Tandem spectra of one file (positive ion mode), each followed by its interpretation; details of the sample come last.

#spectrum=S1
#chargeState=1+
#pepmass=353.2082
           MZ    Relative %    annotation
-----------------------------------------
      55.0546            31       C4H7+
      67.0544            24       C5H7+
      69.0700            22       C5H9+
      81.0700            30       C6H9+
      95.0856            66      C7H11+
      97.1013            62      C7H13+
     123.0805           100     C8H11O+
     140.0708            33
     141.0659            53
     165.1275            64    C11H17O+
     257.1135            25
     261.2215            28    C18H29O+
     264.1598            39
     353.2072            96   precursor
ID: C21H30NaO3+; most likely C21H30O3 as [M+Na]+. No structure assigned. Another ion of the same compound would help confirm this. Observed at 359 s.

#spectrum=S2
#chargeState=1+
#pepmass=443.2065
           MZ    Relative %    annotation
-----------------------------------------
      69.0700            17       C5H9+
      93.0700            16       C7H9+
      99.0805            10     C6H11O+
     121.1012            56
     209.0446           100    C10H9O5+
     217.0497            45    C12H9O4+
     219.0290            63    C11H7O5+
     229.0496            10    C13H9O4+
     245.0435            15
     283.1694            16   C19H23O2+
     289.0707            22   C15H13O6+
     319.1328            35
     337.1435            12   C21H21O4+
     407.1853            13   C25H27O5+
ID: Best ion formula, uncertain: C25H31O7+. A better scan would help confirm this. Observed at 367 s.

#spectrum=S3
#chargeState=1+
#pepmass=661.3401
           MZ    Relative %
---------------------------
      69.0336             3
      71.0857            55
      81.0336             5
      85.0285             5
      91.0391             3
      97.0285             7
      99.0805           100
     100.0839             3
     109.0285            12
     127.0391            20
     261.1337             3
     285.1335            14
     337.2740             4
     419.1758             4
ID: Small ions: 127.0391 C6H7O3+, 109.0285 C6H5O2+, 99.0805 C6H11O+, 97.0285 C5H5O2+, 81.0336 C5H5O+, 71.0857 C5H11+. Ranked ion formulas (unconfirmed): C30H54NaO14+ (97% of fragment height). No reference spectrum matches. Observed at 373 s.

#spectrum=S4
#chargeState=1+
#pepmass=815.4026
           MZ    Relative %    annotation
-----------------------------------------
      69.0336             7      C4H5O+
      69.0700            13       C5H9+
      71.0856            24      C5H11+
      97.0284             8     C5H5O2+
      99.0441             4     C5H7O2+
      99.0805            32     C6H11O+
     109.0284             4     C6H5O2+
     115.0754            16    C6H11O2+
     127.0390            12     C6H7O3+
     145.0495             5     C6H9O4+
     397.1832             4 C18H30NaO8+
     699.3184             8 C32H52NaO15+
     755.3803             9
     815.4025           100   precursor
ID: C38H64NaO17+; most likely C38H64O17 as [M+Na]+. No structure assigned. Another ion of the same compound would help confirm this. Observed at 391 s.

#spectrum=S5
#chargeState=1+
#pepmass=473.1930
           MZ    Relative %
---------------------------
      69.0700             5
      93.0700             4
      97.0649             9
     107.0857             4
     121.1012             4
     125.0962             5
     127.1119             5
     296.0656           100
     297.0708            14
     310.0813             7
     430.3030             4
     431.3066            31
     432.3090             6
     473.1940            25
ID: Small ions: 97.0649 C6H9O+, 69.0700 C5H9+. Formula: undetermined. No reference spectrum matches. Observed at 398 s.

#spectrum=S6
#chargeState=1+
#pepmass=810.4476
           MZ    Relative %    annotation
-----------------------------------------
      69.0700            26       C5H9+
      71.0856            35      C5H11+
      81.0335             5      C5H5O+
      97.0285            12     C5H5O2+
      97.0648            10      C6H9O+
      99.0805            79     C6H11O+
     109.0285            11     C6H5O2+
     113.0597             7     C6H9O2+
     115.0754           100    C6H11O2+
     127.0390            23     C6H7O3+
     145.0496            10     C6H9O4+
     243.1227            13   C12H19O5+
     261.1335             6   C12H21O6+
     285.1334            13   C14H21O6+
ID: C38H68NO17+; most likely C38H64O17 as [M+NH4]+. No structure assigned. Likely class: Saccharolipids. Observed at 403 s.

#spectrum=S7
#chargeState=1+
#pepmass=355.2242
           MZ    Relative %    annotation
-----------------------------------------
      67.0544             3       C5H7+
      71.0856             4      C5H11+
      81.0699             5       C6H9+
      85.0648            13      C5H9O+
      95.0855             6      C7H11+
      97.1012             8      C7H13+
      99.0805             4     C6H11O+
     109.1012             4      C8H13+
     113.0597            10     C6H9O2+
     119.0856            13      C9H11+
     125.0962             5     C8H13O+
     266.1756             6
     315.1929             6 C18H28NaO3+
     355.2241           100   precursor
ID: C21H32NaO3+; most likely C21H32O3 as [M+Na]+. No structure assigned. Observed at 404 s.

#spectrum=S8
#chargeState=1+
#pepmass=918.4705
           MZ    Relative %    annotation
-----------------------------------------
      71.0857            33      C5H11+
      81.0336             4      C5H5O+
      97.0285             8     C5H5O2+
      99.0805            87     C6H11O+
     109.0285            12     C6H5O2+
     127.0391            16     C6H7O3+
     153.0911             6    C9H13O2+
     181.0860             4   C10H13O3+
     198.1127           100  C10H16NO3+
     199.1161             4
     225.1123             3
     243.1228             4
     275.0917             3
     285.1335            27   C14H21O6+
ID: Best ion formula, uncertain: C44H72NO19+. Observed at 424 s.

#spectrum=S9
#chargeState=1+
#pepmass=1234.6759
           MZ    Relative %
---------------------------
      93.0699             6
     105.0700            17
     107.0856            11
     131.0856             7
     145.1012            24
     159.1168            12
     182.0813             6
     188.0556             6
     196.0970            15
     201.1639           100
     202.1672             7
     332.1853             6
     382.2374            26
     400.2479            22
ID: Small ions: 159.1168 C12H15+, 145.1012 C11H13+, 131.0856 C10H11+, 107.0856 C8H11+, 105.0700 C8H9+, 93.0699 C7H9+. Formula: undetermined. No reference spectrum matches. Observed at 443 s.

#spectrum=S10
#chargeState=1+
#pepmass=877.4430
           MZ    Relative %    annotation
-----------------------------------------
      69.0700            25       C5H9+
      71.0856            40      C5H11+
      81.0336            14      C5H5O+
      97.0285            28     C5H5O2+
      99.0805            85     C6H11O+
     109.0285           100     C6H5O2+
     115.0754            57    C6H11O2+
     127.0390            54     C6H7O3+
     169.0496            25     C8H9O4+
     187.0604            17    C8H11O5+
     243.1228            14   C12H19O5+
     275.0913            47   C15H15O5+
     285.1335            18   C14H21O6+
     680.3112            15
ID: Best ion formula, uncertain: C42H69O19+. Observed at 459 s.

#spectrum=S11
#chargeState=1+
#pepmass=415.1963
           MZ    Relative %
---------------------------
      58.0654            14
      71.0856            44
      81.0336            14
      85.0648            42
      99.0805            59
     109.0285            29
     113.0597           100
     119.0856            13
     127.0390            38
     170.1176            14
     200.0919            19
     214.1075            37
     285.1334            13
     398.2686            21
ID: Small ions: 170.1176 C9H16NO2+, 127.0390 C6H7O3+, 119.0856 C9H11+, 113.0597 C6H9O2+, 109.0285 C6H5O2+, 99.0805 C6H11O+, 85.0648 C5H9O+, 81.0336 C5H5O+, 71.0856 C5H11+, 58.0654 C3H8N+. Formula: undetermined. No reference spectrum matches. Observed at 471 s.

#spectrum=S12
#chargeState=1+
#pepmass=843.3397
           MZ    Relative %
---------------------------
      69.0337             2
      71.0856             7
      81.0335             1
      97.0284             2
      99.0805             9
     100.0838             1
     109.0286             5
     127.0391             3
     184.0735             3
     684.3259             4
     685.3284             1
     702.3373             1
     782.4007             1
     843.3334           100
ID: Small ions: 127.0391 C6H7O3+, 109.0286 C6H5O2+, 99.0805 C6H11O+, 97.0284 C5H5O2+, 81.0335 C5H5O+, 71.0856 C5H11+, 69.0337 C4H5O+. Formula: undetermined. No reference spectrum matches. Observed at 475 s.

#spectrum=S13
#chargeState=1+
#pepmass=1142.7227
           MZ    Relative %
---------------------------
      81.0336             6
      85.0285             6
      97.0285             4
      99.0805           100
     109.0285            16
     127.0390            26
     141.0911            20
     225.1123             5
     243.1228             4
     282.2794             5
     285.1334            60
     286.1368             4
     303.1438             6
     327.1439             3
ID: Small ions: 141.0911 C8H13O2+, 127.0390 C6H7O3+, 109.0285 C6H5O2+, 99.0805 C6H11O+, 85.0285 C4H5O2+, 81.0336 C5H5O+. Formula: undetermined. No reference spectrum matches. Observed at 485 s.

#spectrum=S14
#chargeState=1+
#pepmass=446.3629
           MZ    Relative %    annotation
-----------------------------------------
      57.0702            15       C4H9+
      69.0700            36       C5H9+
      71.0857            16      C5H11+
      83.0856            13      C6H11+
      99.0806            12     C6H11O+
     109.0286            30     C6H5O2+
     110.0319            16
     127.0391            17     C6H7O3+
     128.0425            11
     161.1326            16     C12H17+
     171.1380           100   C10H19O2+
     214.1075            13
     287.2003             9   C19H27O2+
     428.2791            18
ID: C28H48NO3+; most likely C28H44O3 as [M+NH4]+. No structure assigned. Observed at 485 s.

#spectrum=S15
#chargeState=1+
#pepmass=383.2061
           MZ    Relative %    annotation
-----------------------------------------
      69.0700             4
      71.0857            65      C5H11+
      72.0889             2
      81.0336             2
      81.0699             3
      99.0805           100     C6H11O+
     100.0838             4
     109.0285            17     C6H5O2+
     127.0391             2
     178.0864             4
     225.1109             1
     239.1795             2
     314.1745             2
     338.2116             1
ID: Best ion formula, uncertain: C20H31O7+. Another ion of the same compound would help confirm this. Observed at 493 s.

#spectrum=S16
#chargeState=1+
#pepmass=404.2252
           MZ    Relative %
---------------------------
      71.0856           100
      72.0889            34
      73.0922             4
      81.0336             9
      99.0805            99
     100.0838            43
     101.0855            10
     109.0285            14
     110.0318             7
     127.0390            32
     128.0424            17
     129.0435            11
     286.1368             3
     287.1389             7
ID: Small ions: 127.0390 C6H7O3+, 109.0285 C6H5O2+, 99.0805 C6H11O+, 81.0336 C5H5O+, 71.0856 C5H11+. Formula: undetermined. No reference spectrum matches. Observed at 494 s.

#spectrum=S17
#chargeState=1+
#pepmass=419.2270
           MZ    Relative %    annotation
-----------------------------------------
      71.0857            60      C5H11+
      81.0336             5      C5H5O+
      99.0806           100     C6H11O+
     100.0838             8
     107.0492             4
     109.0285            14     C6H5O2+
     127.0391            25     C6H7O3+
     134.0965             6
     135.0806            19     C9H11O+
     135.1001             5
     143.0819             4
     149.0235             4     C8H5O3+
     285.1337            14   C14H21O6+
     400.2768             4
ID: Best ion formula, uncertain: C20H35O9+. Observed at 495 s.

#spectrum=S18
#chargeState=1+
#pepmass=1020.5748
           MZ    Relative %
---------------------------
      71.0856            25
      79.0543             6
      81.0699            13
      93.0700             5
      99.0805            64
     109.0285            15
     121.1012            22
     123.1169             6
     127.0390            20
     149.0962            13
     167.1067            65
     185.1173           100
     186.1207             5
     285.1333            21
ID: Small ions: 167.1067 C10H15O2+, 149.0962 C10H13O+, 127.0390 C6H7O3+, 123.1169 C9H15+, 109.0285 C6H5O2+, 99.0805 C6H11O+, 93.0700 C7H9+, 81.0699 C6H9+, 79.0543 C6H7+, 71.0856 C5H11+. Formula: undetermined. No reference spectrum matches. Observed at 506 s.

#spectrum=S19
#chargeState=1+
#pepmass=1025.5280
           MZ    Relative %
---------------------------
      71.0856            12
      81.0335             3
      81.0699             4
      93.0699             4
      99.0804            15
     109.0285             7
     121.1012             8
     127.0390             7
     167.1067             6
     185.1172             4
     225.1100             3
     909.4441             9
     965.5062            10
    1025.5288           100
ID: Precursor loses C2H4O2 to 965.5062. Small ions: 127.0390 C6H7O3+, 109.0285 C6H5O2+, 99.0804 C6H11O+, 93.0699 C7H9+, 81.0699 C6H9+, 81.0335 C5H5O+, 71.0856 C5H11+. Formula: undetermined. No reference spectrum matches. Observed at 506 s.

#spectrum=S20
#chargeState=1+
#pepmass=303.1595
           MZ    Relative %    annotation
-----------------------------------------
      71.0856            21      C5H11+
      81.0336             7      C5H5O+
      97.0285            10     C5H5O2+
      99.0805            26     C6H11O+
     109.0285             5     C6H5O2+
     113.0598            24     C6H9O2+
     127.0391            14     C6H7O3+
     133.1013             3     C10H13+
     153.0183             3     C7H5O4+
     163.1118             9    C11H15O+
     181.0497            18     C9H9O4+
     187.0604             3
     248.1044            24  C14H16O4+•
     303.1591           100   precursor
ID: C18H23O4+; most likely C18H22O4 as [M+H]+. No structure assigned. Observed at 508 s.
Chance of each structure for C18H22O4 [M+H]+: prosolanapyrone III, CC=CC=CCCCCC=Cc1cc(OC)c(C=O)c(=O)o1: 0.09; Solanapyrone A, COc1cc(C2C(C)C=CC3CCCCC32)oc(=O)c1C=O: 0.05; something else: 0.86

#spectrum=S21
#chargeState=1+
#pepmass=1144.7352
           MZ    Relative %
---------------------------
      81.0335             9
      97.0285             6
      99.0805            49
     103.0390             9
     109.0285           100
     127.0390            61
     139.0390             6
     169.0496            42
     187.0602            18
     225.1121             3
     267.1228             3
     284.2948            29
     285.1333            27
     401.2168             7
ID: Small ions: 169.0496 C8H9O4+, 139.0390 C7H7O3+, 127.0390 C6H7O3+, 109.0285 C6H5O2+, 103.0390 C4H7O3+, 99.0805 C6H11O+, 97.0285 C5H5O2+, 81.0335 C5H5O+. Formula: undetermined. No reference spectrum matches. Observed at 512 s.

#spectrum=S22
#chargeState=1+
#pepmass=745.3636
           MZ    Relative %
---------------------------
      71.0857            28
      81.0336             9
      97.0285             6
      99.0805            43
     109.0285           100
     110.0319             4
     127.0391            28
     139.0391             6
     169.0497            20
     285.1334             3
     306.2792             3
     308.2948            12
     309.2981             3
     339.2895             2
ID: Small ions: 169.0497 C8H9O4+, 139.0391 C7H7O3+, 127.0391 C6H7O3+, 109.0285 C6H5O2+, 99.0805 C6H11O+, 97.0285 C5H5O2+, 81.0336 C5H5O+, 71.0857 C5H11+. Formula: undetermined. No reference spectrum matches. Observed at 515 s.

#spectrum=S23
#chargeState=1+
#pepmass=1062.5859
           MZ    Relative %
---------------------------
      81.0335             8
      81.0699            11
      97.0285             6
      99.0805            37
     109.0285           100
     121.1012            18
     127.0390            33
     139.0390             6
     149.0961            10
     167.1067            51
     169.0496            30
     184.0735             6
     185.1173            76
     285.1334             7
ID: Small ions: 169.0496 C8H9O4+, 167.1067 C10H15O2+, 149.0961 C10H13O+, 139.0390 C7H7O3+, 127.0390 C6H7O3+, 109.0285 C6H5O2+, 99.0805 C6H11O+, 97.0285 C5H5O2+, 81.0699 C6H9+, 81.0335 C5H5O+. Formula: undetermined. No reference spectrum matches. Observed at 525 s.

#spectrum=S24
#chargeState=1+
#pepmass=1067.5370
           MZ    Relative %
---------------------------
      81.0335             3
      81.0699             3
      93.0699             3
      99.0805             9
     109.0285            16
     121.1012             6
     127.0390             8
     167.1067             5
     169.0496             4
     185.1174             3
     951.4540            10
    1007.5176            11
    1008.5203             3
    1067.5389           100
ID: Precursor loses C2H4O2 to 1007.5176. Small ions: 169.0496 C8H9O4+, 127.0390 C6H7O3+, 109.0285 C6H5O2+, 99.0805 C6H11O+, 93.0699 C7H9+, 81.0699 C6H9+, 81.0335 C5H5O+. Formula: undetermined. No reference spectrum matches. Observed at 525 s.

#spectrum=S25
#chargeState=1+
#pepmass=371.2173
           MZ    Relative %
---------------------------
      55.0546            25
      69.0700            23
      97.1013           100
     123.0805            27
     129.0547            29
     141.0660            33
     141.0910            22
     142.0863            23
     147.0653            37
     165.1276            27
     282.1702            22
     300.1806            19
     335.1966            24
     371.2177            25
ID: Precursor loses 2 H2O to 335.1966. Ranked ion formulas (unconfirmed): C18H31N2O6+ (100% of fragment height). Under C18H31N2O6+: assigned ions: 335.1966 C18H27N2O4+, 300.1806 C15H26NO5+, 282.1702 C15H24NO4+, 165.1276 C11H17O+, 147.0653 C6H11O4+, 142.0863 C7H12NO2+, 141.0910 C8H13O2+, 141.0660 C6H9N2O2+, 129.0547 C6H9O3+, 123.0805 C8H11O+, 97.1013 C7H13+, 69.0700 C5H9+, 55.0546 C4H7+. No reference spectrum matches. Observed at 525 s.

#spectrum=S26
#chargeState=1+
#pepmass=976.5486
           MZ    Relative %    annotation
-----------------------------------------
      74.0965           100
      81.0699            14       C6H9+
      95.0855            13      C7H11+
     109.1012             8      C8H13+
     121.1012             7
     135.1169             7     C10H15+
     243.2108             8     C18H27+
     261.2214            21    C18H29O+
     262.2249            13
     335.2581             9   C21H35O3+
     336.2615             7
     353.2685             7   C21H37O4+
     615.4976             6   C39H67O5+
     616.5009            17
ID: Best ion formula, uncertain: C48H82NO19+. Observed at 536 s.

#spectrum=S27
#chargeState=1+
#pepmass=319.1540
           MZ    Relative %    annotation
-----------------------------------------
      79.0543             7       C6H7+
      95.0492            11      C6H7O+
     107.0856            12      C8H11+
     133.1013             7     C10H13+
     153.0183            19     C7H5O4+
     155.0340            13     C7H7O4+
     179.1067            10   C11H15O2+
     207.0653            18   C11H11O4+
     223.0956             7   C12H15O4+
     246.0888             7  C14H14O4+•
     257.1537             6   C17H21O2+
     278.1752            37
     301.1434            28   C18H21O4+
     319.1540           100   precursor
ID: C18H23O5+; most likely C18H22O5 as [M+H]+. No structure assigned. Observed at 541 s.

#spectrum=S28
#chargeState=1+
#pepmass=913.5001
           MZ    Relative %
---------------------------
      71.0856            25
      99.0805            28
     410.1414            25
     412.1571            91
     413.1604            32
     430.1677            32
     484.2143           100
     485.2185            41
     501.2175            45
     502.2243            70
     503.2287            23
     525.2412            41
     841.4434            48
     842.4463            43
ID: Small ions: 99.0805 C6H11O+, 71.0856 C5H11+. Formula: undetermined. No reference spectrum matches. Observed at 544 s.

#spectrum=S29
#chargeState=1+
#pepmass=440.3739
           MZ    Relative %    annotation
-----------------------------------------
      81.0700            28       C6H9+
      93.0700            13       C7H9+
      95.0856            27      C7H11+
     109.1012            32      C8H13+
     121.1013            64
     123.1171            15      C9H15+
     135.1169            13     C10H15+
     149.0963            13    C10H13O+
     149.1325            14     C11H17+
     167.1069           100   C10H15O2+
     185.1175            70   C10H17O3+
     201.1640            14     C15H21+
     250.1075            18
     423.3582            13
ID: Best ion formula, uncertain: C26H50NO4+. Observed at 574 s.

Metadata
Organism or sample type: Alternaria
Mass spectrometer: Q Exactive
Study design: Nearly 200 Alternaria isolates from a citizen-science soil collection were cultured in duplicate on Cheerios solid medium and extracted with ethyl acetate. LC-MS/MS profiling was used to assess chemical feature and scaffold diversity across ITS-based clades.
Material: fungal culture extract
Method: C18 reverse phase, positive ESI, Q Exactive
Extract: ethyl acetate
Time: 3 weeks
Project: Chemical and Genetic Fungal Diversity
